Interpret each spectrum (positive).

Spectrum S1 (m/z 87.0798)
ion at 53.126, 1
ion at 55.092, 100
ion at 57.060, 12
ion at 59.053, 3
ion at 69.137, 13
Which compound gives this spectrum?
Tentative composition C5H11O+. A better scan would help confirm this. Much of the strong signal is not assigned to this ion. tR 808 s.

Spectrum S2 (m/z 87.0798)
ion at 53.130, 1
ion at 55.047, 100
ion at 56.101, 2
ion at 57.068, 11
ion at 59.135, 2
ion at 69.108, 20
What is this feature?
Tentative composition C5H11O+. A better scan would help confirm this. Much of the strong signal is not assigned to this ion. tR 809 s.

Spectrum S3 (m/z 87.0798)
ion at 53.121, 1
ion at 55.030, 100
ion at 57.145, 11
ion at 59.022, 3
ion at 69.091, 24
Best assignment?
Tentative composition C5H11O+. A better scan would help confirm this. Much of the strong signal is not assigned to this ion. tR 815 s.

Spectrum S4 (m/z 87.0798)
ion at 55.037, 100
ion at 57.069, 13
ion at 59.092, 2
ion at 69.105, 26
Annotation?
Tentative composition C5H11O+. A better scan would help confirm this. Much of the strong signal is not assigned to this ion. tR 817 s.

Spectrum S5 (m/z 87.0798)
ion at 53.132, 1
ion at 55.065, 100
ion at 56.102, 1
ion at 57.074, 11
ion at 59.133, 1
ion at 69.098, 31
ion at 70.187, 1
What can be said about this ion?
Tentative composition C5H11O+. A better scan would help confirm this. Much of the strong signal is not assigned to this ion. tR 817 s.

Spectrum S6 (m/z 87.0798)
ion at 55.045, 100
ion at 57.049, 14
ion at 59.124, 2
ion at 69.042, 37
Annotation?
Composition C5H11O+; not identified further. A better scan would help confirm this. Much of the strong signal is not assigned to this ion. tR 822 s.

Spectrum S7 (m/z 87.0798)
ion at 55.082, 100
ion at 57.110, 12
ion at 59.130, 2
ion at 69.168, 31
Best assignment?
Composition C5H11O+; not identified further. A better scan would help confirm this. Much of the strong signal is not assigned to this ion. tR 823 s.

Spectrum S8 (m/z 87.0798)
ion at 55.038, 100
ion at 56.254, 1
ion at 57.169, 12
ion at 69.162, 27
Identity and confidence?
Composition C5H11O+; not identified further. A better scan would help confirm this. Much of the strong signal is not assigned to this ion. tR 823 s.

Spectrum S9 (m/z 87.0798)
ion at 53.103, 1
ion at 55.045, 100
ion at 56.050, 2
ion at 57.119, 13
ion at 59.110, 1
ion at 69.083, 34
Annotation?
Tentative composition C5H11O+. A better scan would help confirm this. Much of the strong signal is not assigned to this ion. tR 827 s.

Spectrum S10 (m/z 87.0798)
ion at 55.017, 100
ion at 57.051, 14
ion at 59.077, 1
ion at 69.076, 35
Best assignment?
Composition C5H11O+; not identified further. A better scan would help confirm this. Much of the strong signal is not assigned to this ion. tR 827 s.

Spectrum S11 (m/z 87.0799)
ion at 53.090, 2
ion at 55.055, 100 (C4H7+ loss of CH4O)
ion at 57.108, 11
ion at 59.099, 2
ion at 69.087, 38
Best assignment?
Likely formula C5H10O ([M+H]+, ion C5H11O+). A better scan would help confirm this. tR 829 s.
Possible structures for C5H10O [M+H]+ (probability): 2-methylbutanal, CCC(C)C=O (0.26); 3-Pentanone, CCC(=O)CC (0.04); Methyl isopropyl ketone, CC(=O)C(C)C (0.03); not listed (0.67)

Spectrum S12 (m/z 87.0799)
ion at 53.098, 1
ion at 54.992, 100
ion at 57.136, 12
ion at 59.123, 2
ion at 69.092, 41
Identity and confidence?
Composition C5H11O+; not identified further. A better scan would help confirm this. Much of the strong signal is not assigned to this ion. tR 831 s.

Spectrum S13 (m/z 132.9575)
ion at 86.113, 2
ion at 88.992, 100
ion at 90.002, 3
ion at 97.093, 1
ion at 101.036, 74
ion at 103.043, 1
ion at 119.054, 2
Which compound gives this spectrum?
Likely inorganic or metal-containing ion. A better scan would help confirm this. tR 831 s.

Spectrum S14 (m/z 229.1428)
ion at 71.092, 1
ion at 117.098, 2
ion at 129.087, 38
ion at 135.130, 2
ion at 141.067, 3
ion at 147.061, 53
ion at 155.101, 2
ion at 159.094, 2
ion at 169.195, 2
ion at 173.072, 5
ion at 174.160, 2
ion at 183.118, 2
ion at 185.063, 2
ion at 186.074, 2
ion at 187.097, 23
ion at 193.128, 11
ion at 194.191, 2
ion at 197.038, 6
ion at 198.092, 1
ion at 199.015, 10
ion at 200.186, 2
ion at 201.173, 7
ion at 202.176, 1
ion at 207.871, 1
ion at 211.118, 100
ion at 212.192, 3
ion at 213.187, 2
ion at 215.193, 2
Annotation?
Tentative composition C12H21O4+. A better scan would help confirm this. Much of the strong signal is not assigned to this ion. tR 838 s.

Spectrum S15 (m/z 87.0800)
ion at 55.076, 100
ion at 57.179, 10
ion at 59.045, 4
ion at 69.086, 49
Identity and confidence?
Composition C5H11O+; not identified further. A better scan would help confirm this. Much of the strong signal is not assigned to this ion. tR 840 s.

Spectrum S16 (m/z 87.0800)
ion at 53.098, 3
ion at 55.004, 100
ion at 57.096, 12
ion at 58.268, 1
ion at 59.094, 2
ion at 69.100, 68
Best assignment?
Composition C5H11O+; not identified further. A better scan would help confirm this. Much of the strong signal is not assigned to this ion. tR 843 s.

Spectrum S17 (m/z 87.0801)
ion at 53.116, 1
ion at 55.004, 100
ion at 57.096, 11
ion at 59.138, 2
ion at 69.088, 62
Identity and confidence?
Tentative composition C5H11O+. A better scan would help confirm this. Much of the strong signal is not assigned to this ion. tR 844 s.

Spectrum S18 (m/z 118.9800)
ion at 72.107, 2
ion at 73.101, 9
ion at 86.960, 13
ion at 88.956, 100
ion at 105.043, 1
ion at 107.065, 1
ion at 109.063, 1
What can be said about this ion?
Likely inorganic or metal-containing ion. tR 844 s.

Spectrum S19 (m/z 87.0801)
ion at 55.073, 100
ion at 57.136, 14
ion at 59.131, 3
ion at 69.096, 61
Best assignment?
Composition C5H11O+; not identified further. A better scan would help confirm this. Much of the strong signal is not assigned to this ion. tR 849 s.

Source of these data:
Sample origin: Homo sapiens
Acquired on: LTQ Orbitrap Velos (Thermo Scientific)
Material: maternal plasma
Data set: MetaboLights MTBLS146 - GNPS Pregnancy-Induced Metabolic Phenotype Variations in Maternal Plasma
Keywords: Homo sapiens
